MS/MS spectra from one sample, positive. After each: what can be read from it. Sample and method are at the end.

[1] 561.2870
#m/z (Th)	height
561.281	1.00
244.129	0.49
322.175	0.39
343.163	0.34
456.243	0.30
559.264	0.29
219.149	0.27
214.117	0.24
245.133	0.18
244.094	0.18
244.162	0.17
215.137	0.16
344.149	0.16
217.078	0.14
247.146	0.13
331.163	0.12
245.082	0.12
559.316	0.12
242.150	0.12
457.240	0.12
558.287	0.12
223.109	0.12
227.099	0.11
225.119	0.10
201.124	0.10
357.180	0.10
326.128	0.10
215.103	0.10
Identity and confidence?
Ion C23H41N6O10+, likely [M+H]+ of C23H40N6O10; structure open. A better scan would help confirm this. Confidence 0.93. Retention 1.7 min.
Assigned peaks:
- 561.281 = C23H41N6O10+ (precursor)
- 457.240 = C19H33N6O7+
- 456.243 = C20H34N5O7+
- 344.149 = C14H22N3O7+
- 326.128 = C9H20N5O8+
- 244.162 = C11H22N3O3+
- 244.129 = C10H18N3O4+
- 242.150 = C11H20N3O3+
- 227.099 = C5H15N4O6+
- 225.119 = C6H17N4O5+
- 223.109 = C11H15N2O3+
- 219.149 = C13H19N2O+
- 214.117 = C9H16N3O3+
- 201.124 = C9H17N2O3+

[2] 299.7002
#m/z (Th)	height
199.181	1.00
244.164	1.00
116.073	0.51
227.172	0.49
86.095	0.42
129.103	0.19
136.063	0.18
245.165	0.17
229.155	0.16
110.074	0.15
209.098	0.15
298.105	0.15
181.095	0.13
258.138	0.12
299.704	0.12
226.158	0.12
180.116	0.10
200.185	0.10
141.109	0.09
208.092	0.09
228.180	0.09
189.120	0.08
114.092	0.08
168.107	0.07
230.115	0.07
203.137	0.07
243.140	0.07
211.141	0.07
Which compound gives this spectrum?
Fragments with one fitting formula: 86.095 C5H12N+. Retention 1.7 min.

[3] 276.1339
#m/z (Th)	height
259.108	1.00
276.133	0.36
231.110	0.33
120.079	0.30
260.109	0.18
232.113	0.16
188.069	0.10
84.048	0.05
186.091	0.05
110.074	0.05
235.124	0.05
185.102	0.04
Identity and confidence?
Tentatively Cyclo(S-Phe-S-Gln), NC(=O)CCC1NC(=O)C(Cc2ccccc2)NC1=O or a related isomer (C14H17N3O3, [M+H]+). Likely class: Carboxylic acids and derivatives. Confidence 0.61. Retention 1.7 min.
Assigned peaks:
- 276.133 = C14H18N3O3+ (precursor)
- 259.108 = C14H15N2O3+ (NH3 lost)
- 231.110 = C13H15N2O2+ (CH3NO lost)
- 188.069 = C11H10NO2+ (C3H8N2O lost)
- 186.091 = C12H12NO+ (C2H6N2O2 lost)
- 120.079 = C8H10N+
Candidates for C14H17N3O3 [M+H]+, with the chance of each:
- Cyclo(S-Phe-S-Gln), NC(=O)CCC1NC(=O)C(Cc2ccccc2)NC1=O 0.61
- something else 0.39

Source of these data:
Source: Staphylococcus pasteuri
MS platform: maXis
Material: bacterial culture supernatant extract
Extract: methanol
Setting: healthy human skin isolate
Medium: Tryptic Soy Broth
Project: Staphylococcus healthy skin isolates
Repository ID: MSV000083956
